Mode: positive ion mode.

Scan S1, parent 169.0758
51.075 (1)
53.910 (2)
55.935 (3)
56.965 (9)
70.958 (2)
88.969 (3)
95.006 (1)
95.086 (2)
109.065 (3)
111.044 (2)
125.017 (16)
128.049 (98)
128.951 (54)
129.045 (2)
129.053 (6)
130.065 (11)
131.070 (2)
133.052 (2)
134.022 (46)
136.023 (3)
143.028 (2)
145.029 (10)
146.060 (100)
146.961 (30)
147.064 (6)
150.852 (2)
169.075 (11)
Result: Probably not a sample metabolite as such: calcium adduct ion, CaC5H13N4+. A better scan would help confirm this. Retention time: 2.4 min.

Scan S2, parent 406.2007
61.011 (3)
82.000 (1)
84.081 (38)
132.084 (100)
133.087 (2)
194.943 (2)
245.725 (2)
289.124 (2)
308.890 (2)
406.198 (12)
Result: Main product ions: 132.084 C6H14NS+, 84.081 C5H10N+. Best ion formula, uncertain: C17H32N3O6S+. Retention time: 2.3 min.
Candidates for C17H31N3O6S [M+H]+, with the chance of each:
  CSCCC(C(=O)NC(CCC(=O)O)C(=O)NC(C(=O)O)C(C)C)N(C)C (in silico) (11%)
  something else (89%)

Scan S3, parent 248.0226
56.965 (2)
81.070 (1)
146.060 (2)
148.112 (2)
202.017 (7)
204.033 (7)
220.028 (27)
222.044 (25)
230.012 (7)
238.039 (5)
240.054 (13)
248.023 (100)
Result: Probably not a sample metabolite as such: calcium adduct ion, CaC10H10NO4+. Retention time: 2.4 min.

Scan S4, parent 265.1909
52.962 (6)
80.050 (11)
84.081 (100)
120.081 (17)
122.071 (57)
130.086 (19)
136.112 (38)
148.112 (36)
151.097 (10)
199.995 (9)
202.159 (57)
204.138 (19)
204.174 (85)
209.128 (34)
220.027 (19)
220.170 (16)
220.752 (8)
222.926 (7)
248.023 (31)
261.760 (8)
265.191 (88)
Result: Mass differences fit CH3NO to 220.170, C4H8 to 209.128. Fragment formulas: 209.128 C11H17N2O2+, 204.174 C14H22N+, 202.159 C14H20N+, 148.112 C10H14N+, 136.112 C9H14N+, 84.081 C5H10N+. Best ion formula, uncertain: C15H25N2O2+. Likely class: Carboxylic acids and derivatives. Retention time: 2.3 min.

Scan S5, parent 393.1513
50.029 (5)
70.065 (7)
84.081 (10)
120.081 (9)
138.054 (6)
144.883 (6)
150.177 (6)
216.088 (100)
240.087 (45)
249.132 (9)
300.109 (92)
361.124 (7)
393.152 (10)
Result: Peaks explained: 300.109 C14H14N5O3+, 216.088 C10H10N5O+, 120.081 C8H10N+, 84.081 C5H10N+. [M+H]+ of C16H20N6O6; best candidate, uncertain: COC(=O)NC(C(=O)OC)C(O)Cc1c(C)nc2n(C)c3nc[nH]c3c(=O)n12. Retention time: 2.5 min.
Candidates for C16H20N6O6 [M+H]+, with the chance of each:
  COC(=O)NC(C(=O)OC)C(O)Cc1c(C)nc2n(C)c3nc[nH]c3c(=O)n12 (63%)
  COC(=O)NC(CC(O)c1c(C)nc2n(C)c3nc[nH]c3c(=O)n12)C(=O)OC (in silico) (3%)
  something else (34%)

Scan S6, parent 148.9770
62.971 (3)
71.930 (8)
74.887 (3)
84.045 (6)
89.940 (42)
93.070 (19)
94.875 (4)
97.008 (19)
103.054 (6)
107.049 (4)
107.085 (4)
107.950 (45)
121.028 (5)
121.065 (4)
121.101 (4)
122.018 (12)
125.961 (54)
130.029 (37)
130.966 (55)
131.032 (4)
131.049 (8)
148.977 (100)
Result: Probably not a sample metabolite as such: iron adduct ion, FeC2H7NO3+. Retention time: 2.3 min.

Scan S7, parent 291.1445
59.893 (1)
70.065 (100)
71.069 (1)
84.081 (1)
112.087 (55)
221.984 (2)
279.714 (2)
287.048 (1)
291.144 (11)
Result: Ranked ion formulas (unconfirmed): C14H19N4O3+, score 0.86. If right, neutral C14H18N4O3, [M+H]+. Assuming C14H19N4O3+: fragments: 112.087 C5H10N3+, 70.065 C4H8N+. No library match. Retention time: 2.4 min.

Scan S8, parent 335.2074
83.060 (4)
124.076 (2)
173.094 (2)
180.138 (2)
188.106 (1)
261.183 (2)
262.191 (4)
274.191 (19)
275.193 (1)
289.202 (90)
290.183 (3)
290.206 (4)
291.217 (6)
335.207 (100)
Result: Mass differences fit CH2O2 to 289.202. Ranked ion formulas (unconfirmed): C17H27N4O3+, score 0.83; C16H31O7+, score 0.15. If right, neutral C17H26N4O3, [M+H]+. Assuming C17H27N4O3+: main product ions: 291.217 C16H27N4O+, 289.202 C16H25N4O+, 274.191 C16H24N3O+, 262.191 C15H24N3O+, 83.060 C4H7N2+. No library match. Retention time: 2.3 min.

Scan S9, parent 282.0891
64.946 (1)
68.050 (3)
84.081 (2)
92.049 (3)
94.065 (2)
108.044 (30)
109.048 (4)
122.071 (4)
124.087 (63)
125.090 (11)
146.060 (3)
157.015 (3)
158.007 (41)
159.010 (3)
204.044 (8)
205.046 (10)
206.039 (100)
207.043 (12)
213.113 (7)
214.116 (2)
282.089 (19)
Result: Low-mass fragments fit 124.087 C6H10N3+, 108.044 C6H6NO+. No confident formula. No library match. Retention time: 2.4 min.

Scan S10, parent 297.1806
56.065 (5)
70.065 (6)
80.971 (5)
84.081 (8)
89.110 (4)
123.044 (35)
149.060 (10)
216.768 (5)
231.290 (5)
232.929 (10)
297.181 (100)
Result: C15H25N2O4+; most likely C15H24N2O4 as [M+H]+. No structure assigned. A better scan would help confirm this. Retention time: 2.5 min.

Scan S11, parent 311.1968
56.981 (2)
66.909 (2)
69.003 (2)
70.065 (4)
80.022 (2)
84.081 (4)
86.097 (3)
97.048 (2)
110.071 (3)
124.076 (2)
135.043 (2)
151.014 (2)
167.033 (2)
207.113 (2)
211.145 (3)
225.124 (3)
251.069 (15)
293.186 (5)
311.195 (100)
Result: Mass differences fit H2O to 293.186. Best ion formula, uncertain: C16H27N2O4+. A better scan would help confirm this. Retention time: 2.5 min.

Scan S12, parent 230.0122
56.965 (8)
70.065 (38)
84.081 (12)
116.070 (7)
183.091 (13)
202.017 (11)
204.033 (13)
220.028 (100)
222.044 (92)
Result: Mass differences fit CO to 202.017. No confident formula. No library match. Retention time: 2.4 min.

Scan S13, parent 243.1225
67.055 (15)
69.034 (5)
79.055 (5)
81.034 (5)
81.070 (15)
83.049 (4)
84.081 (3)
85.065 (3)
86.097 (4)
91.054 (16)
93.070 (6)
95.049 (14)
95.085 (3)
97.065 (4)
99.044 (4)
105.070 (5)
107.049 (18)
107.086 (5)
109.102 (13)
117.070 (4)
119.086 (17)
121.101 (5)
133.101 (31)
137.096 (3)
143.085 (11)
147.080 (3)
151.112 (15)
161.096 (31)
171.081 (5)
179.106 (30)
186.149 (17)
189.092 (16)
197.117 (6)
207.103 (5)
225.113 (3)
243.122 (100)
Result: Mass differences fit CH2O2 to 197.117, 3 H2O to 189.092, CH2O2 + H2O to 179.106, C6H10O5 to 81.070. Low-mass fragments fit 133.101 C10H13+, 119.086 C9H11+, 107.049 C7H7O+, 91.054 C7H7+, 67.055 C5H7+. No confident formula. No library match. Retention time: 2.4 min.

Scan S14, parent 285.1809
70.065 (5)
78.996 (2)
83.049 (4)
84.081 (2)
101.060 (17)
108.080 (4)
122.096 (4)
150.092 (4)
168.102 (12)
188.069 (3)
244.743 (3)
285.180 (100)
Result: Main product ions: 168.102 C9H14NO2+, 101.060 C5H9O2+, 70.065 C4H8N+. Best ion formula, uncertain: C14H25N2O4+. Retention time: 2.3 min.
Candidates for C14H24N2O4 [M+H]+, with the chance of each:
  O=C(O)CCCCN=CCCC=NCCCCC(=O)O (in silico) (13%)
  something else (87%)

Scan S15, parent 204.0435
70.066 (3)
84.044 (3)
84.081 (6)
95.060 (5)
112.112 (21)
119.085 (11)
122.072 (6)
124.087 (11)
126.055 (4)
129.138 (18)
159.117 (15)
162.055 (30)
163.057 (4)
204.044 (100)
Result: Mass differences fit SO3 to 124.087. Best ion formula, uncertain: C6H10N3O3S+. A better scan would help confirm this. Retention time: 2.4 min.

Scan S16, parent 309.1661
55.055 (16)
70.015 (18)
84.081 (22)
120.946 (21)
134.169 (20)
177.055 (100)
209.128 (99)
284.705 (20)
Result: Low-mass fragments fit 84.081 C5H10N+, 55.055 C4H7+. No confident formula. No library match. Retention time: 2.4 min.

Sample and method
Species: Mus musculus
Mass spectrometer: Q Exactive
Preparation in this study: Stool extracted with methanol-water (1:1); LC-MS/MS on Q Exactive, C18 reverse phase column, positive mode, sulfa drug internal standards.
Strain: C57BL/6N
Extract: methanol-water (1:1)
Latitude and longitude as deposited: 42.06 N, 87.67 W
Method: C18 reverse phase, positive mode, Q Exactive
Time: post stress
Treatment: MV
Sleep: sleep deprivation
Material: stool
Project: ONR Primary - Stool
Keywords: sleep, GNPS, ONR, Stool, Metabolomics
